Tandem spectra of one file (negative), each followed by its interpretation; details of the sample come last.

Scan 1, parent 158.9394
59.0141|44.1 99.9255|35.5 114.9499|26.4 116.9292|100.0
Reads as inorganic or metal-containing ion. (p = 0.80). Observed at 793 s. Collision energy 77.

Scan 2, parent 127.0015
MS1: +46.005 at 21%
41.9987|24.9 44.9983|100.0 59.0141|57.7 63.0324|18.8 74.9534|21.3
Reads as salt cluster ion (C3H4O4Na-). This scan alone may not settle the call. (p = 0.95). Observed at 792 s. Collision energy 77.

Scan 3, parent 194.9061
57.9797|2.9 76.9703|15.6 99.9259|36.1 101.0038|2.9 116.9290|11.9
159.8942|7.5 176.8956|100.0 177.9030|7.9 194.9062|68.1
Reads as inorganic or metal-containing ion. (p = 0.80). Observed at 792 s. Collision energy 77.

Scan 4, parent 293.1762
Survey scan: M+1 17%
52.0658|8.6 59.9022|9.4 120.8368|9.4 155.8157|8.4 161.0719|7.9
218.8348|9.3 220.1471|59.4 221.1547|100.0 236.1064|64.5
Ranked ion formulas (unconfirmed): C17H25O4- 0.88. Observed at 792 s. Collision energy 77.

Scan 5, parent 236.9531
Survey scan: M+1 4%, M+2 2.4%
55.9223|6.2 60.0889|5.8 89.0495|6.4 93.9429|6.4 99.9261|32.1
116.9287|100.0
Reads as inorganic or metal-containing ion. This scan alone may not settle the call. (p = 0.78). Observed at 793 s. Collision energy 77.

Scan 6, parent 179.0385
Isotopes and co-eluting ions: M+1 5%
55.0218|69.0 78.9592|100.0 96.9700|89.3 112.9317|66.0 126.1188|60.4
Reads as inorganic or metal-containing ion. (p = 0.65). Observed at 792 s. Collision energy 77.

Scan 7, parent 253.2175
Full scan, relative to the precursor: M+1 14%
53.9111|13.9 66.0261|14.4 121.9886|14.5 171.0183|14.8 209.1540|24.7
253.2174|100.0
Ion C16H29O2-, likely [M-H]- of C16H30O2; structure open. Observed at 793 s. Collision energy 77.

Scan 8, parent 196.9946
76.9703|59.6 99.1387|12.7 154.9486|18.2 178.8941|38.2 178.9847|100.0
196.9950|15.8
Reads as inorganic or metal-containing ion. (p = 0.80). Observed at 792 s. Collision energy 77.

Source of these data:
Organism: Escherichia coli
Instrument: Thermo Orbitrap Exploris 240
This injection: material: bacterial cell pellet; strain: clinical isolate; dose: 4x MIC; time: 4 h
Project: Evaluation of in vitro pharmacodynamic drug interactions of ceftazidime-avibactam with tigecycline in ESBL- (extended spectrum beta-lactamase) and carbapenemase producing Escherichia coli
Accession: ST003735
